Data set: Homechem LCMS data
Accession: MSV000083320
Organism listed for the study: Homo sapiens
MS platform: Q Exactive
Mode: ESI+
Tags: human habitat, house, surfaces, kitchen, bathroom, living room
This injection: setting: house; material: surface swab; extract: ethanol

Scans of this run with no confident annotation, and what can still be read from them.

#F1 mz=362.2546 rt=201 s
344.2606[21]
318.1410[23]
316.1248[36]
286.1157[61]
284.0992[22]
258.1195[33]
254.0890[30]
226.0943[30]
190.0943[97]
189.0906[58] [C12H13O2+]
182.0893[94]
181.0857[97] [C10H13O3+]
175.0730[21]
168.0738[69]
167.0704[100] [C9H11O3+]
165.0910[22] [C10H13O2+]
164.0789[23]
163.0751[21] [C10H11O2+]
162.0629[27]
161.0596[22] [C10H9O2+]
158.0680[25]
153.0546[23] [C8H9O3+]
151.0752[25] [C9H11O2+]
143.1068[22] [C8H15O2+]
125.0961[53]
121.0647[28] [C8H9O+]
109.0647[45] [C7H9O+]
107.0854[59] [C8H11+]
107.0490[25] [C7H7O+]
105.0696[25] [C8H9+]
99.0440[26] [C5H7O2+]
95.0853[22] [C7H11+]
95.0491[70] [C6H7O+]
93.0700[40] [C7H9+]
83.0491[21] [C5H7O+]
81.0699[23] [C6H9+]
Annotation: Ion formula probably C18H36NO6+. This scan alone may not settle the call. Estimated probability 0.86.

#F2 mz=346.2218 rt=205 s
328.2492[13]
314.1095[44]
296.0989[17]
293.2117[11]
286.1155[13]
213.1117[9] [C11H17O4+]
192.0733[14]
191.0701[18]
184.1331[12] [C10H18NO2+]
155.1065[24] [C9H15O2+]
151.0757[14] [C9H11O2+]
143.1065[52] [C8H15O2+]
137.0957[12] [C9H13O+]
130.1226[71]
127.0752[20] [C7H11O2+]
125.0961[100]
125.0595[33] [C7H9O2+]
123.0804[21]
121.1009[9]
119.0854[17] [C9H11+]
113.0598[9] [C6H9O2+]
109.1010[13] [C8H13+]
109.0646[14] [C7H9O+]
107.0855[84] [C8H11+]
105.0699[14] [C8H9+]
99.0440[29] [C5H7O2+]
97.1011[31] [C7H13+]
97.0647[13] [C6H9O+]
95.0855[46] [C7H11+]
95.0492[12] [C6H7O+]
93.0701[22] [C7H9+]
85.0649[24] [C5H9O+]
83.0856[17] [C6H11+]
83.0492[15] [C5H7O+]
81.0700[18] [C6H9+]
79.0543[12] [C6H7+]
Annotation: Ion formula probably C17H32NO6+. This scan alone may not settle the call. Estimated probability 0.80.

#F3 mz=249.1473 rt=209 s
249.1471[100] [C15H21O3+ (precursor)]
231.1740[6]
231.1384[15] [C15H19O2+ loss of H2O]
191.1427[8] [C13H19O+ loss of C2H2O2]
191.1065[18] [C12H15O2+ loss of C3H6O]
189.1275[16] [C13H17O+ loss of C2H4O2]
185.1325[6] [C14H17+ loss of CH2O2 + H2O]
173.1324[9] [C13H17+ loss of C2H4O3]
173.0960[9] [C12H13O+ loss of C3H8O2]
171.1167[12] [C13H15+ loss of C2H6O3]
163.1117[18] [C11H15O+ loss of C4H6O2]
161.1324[7] [C12H17+ loss of C3H4O3]
161.0961[10] [C11H13O+ loss of C4H8O2]
159.0804[9] [C11H11O+ loss of C4H10O2]
149.0961[9] [C10H13O+]
147.1168[9] [C11H15+]
145.1012[14] [C11H13+]
143.0853[7] [C11H11+]
137.0961[9] [C9H13O+]
135.0803[8]
133.1011[15] [C10H13+]
131.0854[14] [C10H11+]
123.0803[9]
121.1012[9]
121.0648[13] [C8H9O+]
119.0856[10] [C9H11+]
111.0805[10] [C7H11O+]
109.1013[12] [C8H13+]
109.0648[16] [C7H9O+]
107.0856[13] [C8H11+]
105.0699[11] [C8H9+]
99.0440[9] [C5H7O2+]
95.0855[11] [C7H11+]
95.0491[6] [C6H7O+]
93.0699[9] [C7H9+]
81.0701[8] [C6H9+]
Annotation: The ion is C15H21O3+. This scan alone may not settle the call. Estimated probability 0.91.
